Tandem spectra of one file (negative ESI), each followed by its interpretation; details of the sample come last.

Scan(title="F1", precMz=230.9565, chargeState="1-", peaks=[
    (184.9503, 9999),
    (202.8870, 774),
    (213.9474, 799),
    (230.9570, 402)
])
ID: Reads as inorganic or metal-containing ion. Confidence 0.80. Retention 0.2 min. Collision energy 25.

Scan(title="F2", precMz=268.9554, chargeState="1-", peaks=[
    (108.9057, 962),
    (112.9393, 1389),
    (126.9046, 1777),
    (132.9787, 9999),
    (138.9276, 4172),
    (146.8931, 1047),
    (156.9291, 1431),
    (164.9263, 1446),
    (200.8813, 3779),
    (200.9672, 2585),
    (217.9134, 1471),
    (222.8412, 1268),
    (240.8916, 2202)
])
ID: Reads as inorganic or metal-containing ion. Confidence 0.80. Retention 0.2 min. Collision energy 25.

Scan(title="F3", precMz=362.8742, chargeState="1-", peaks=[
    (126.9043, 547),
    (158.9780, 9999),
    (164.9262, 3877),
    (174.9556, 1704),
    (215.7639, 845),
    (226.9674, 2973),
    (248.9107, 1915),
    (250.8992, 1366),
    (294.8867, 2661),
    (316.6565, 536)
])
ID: Reads as inorganic or metal-containing ion. Confidence 0.80. The spectrum may be mixed. Retention 0.2 min. Collision energy 25.

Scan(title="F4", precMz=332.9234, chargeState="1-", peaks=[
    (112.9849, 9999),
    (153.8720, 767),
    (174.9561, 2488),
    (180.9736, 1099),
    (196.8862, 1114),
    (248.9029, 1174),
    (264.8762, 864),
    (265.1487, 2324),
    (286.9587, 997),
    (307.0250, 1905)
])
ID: Reads as inorganic or metal-containing ion. Confidence 0.80. Retention 0.2 min. Collision energy 25.

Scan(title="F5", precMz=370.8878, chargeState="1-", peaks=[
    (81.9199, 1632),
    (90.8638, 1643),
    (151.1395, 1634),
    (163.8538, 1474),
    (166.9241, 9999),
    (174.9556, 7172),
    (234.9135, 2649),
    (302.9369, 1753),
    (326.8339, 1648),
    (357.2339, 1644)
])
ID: Reads as inorganic or metal-containing ion. A better scan would help confirm this. Confidence 0.78. Retention 0.2 min. Collision energy 25.

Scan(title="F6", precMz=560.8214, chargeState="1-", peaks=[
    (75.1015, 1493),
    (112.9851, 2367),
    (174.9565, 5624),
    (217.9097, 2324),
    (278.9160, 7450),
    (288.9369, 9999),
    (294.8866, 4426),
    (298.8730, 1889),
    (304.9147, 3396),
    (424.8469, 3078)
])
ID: Reads as inorganic or metal-containing ion. Confidence 0.80. Retention 0.2 min. Collision energy 25.

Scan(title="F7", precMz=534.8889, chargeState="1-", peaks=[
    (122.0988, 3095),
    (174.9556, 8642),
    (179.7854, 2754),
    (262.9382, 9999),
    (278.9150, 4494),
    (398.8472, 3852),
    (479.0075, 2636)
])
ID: Reads as inorganic or metal-containing ion. Confidence 0.65. Retention 0.3 min. Collision energy 25.

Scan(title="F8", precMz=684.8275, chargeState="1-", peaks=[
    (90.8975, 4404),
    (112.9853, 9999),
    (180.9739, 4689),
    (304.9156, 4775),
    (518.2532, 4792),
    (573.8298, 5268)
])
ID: Reads as inorganic or metal-containing ion. Confidence 0.65. Retention 0.3 min. Collision energy 25.

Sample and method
Species: Homo sapiens
Mass spectrometer: ABI Sciex 6600 TripleTOF
This injection: material: Cultured cells; genotype: circLARP2 knockout; strain: PLC/PRF/5 (PLC) hepatocellular carcinoma cell line; chromatography: HILIC; ACQUITY UPLC BEH Amide (100 x 2.1mm,1.7um)
Data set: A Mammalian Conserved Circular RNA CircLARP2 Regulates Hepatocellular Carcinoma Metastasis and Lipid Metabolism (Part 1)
